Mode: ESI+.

{"title": "S1", "charge": "1+", "precursor_mz": 171.1493, "peakList": [[89.0714,100,"C3H9N2O+ loss of C6H10"],[72.0450,96,"C3H6NO+ loss of C6H13N"],[171.1492,89,"C9H19N2O+ (precursor)"],[83.0861,29,"C6H11+ loss of C3H8N2O"],[55.0549,9,"C4H7+"],[84.0812,7,"C5H10N+ loss of C4H9NO"],[133.0347,5],[165.9861,5],[84.9602,4],[69.0704,3]]}
Ion C9H19N2O+, likely [M+H]+ of C9H18N2O; structure open. Retention time: 0.8 min.
Chance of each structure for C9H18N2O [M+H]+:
- 3-Cyclohexyl-1,1-dimethylurea, CN(C)C(=O)NC1CCCCC1, p=0.28
- other, p=0.72

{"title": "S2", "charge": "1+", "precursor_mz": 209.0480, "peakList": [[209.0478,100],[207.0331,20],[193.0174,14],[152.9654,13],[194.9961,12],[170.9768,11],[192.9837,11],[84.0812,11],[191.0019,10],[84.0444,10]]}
Likely siloxane background ion. A better scan would help confirm this. Retention time: 1.0 min.

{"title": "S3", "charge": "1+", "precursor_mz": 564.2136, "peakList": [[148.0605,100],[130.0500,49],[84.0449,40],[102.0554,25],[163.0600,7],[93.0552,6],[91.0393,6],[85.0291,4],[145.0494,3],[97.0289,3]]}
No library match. No formula scored well. Small ions: 130.0500 C5H8NO3+, 102.0554 C4H8NO2+, 93.0552 C3H9O3+, 91.0393 C3H7O3+, 84.0449 C4H6NO+. Possible markers: 84.0449 (glutamate or glutamine fragment). Retention time: 1.0 min.

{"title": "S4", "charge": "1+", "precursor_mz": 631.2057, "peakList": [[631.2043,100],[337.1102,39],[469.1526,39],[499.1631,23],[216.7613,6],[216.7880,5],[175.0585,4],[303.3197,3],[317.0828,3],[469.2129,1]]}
Ion C22H40NaO19+, likely [M+Na]+ of C22H40O19; structure open. Retention time: 1.0 min.

{"title": "S5", "charge": "1+", "precursor_mz": 171.1492, "peakList": [[89.0715,100,"C3H9N2O+ loss of C6H10"],[171.1493,85,"C9H19N2O+ (precursor)"],[72.0450,80,"C3H6NO+ loss of C6H13N"],[98.9846,25],[83.0861,24,"C6H11+ loss of C3H8N2O"],[55.0550,10,"C4H7+"],[73.0290,3],[57.0341,2]]}
Ion C9H19N2O+, likely [M+H]+ of C9H18N2O; structure open. Retention time: 1.1 min.
Chance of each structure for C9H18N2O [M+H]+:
- 3-Cyclohexyl-1,1-dimethylurea, CN(C)C(=O)NC1CCCCC1, p=0.28
- other, p=0.72

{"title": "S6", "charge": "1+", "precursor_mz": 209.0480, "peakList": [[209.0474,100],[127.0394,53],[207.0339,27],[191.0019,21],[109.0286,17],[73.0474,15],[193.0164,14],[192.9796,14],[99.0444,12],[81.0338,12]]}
Likely siloxane background ion. A better scan would help confirm this. Retention time: 1.1 min.

{"title": "S7", "charge": "1+", "precursor_mz": 631.2061, "peakList": [[631.2056,100,"C22H40NaO19+ (precursor)"],[337.1103,41],[469.1537,39,"C16H30NaO14+"],[499.1639,23,"C17H32NaO15+"],[217.8081,11],[317.0848,3,"C11H18NaO9+"],[393.8281,3],[328.9804,3]]}
Ion C22H40NaO19+, likely [M+Na]+ of C22H40O19; structure open. Retention time: 1.1 min.

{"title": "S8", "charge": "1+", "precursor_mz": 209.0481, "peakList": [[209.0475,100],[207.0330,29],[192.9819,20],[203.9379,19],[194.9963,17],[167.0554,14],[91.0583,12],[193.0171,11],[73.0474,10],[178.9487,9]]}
Likely siloxane background ion. A better scan would help confirm this. Retention time: 1.2 min.

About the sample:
Sample origin: Nostoc sp. PCC 7120
Acquired on: Q Exactive HF
Study design: A panel of cyanobacterial strains was grown and sampled as culture supernatant (solid-phase extracted) and as cell pellet extract for non-targeted LC-MS/MS metabolomics. The study supports a native metabolomics screen for chymotrypsin-binding protease inhibitors. Blanks, a medium control and a QC are included.
Extract: methanol-water (4:1)
Material: cell pellet
Method: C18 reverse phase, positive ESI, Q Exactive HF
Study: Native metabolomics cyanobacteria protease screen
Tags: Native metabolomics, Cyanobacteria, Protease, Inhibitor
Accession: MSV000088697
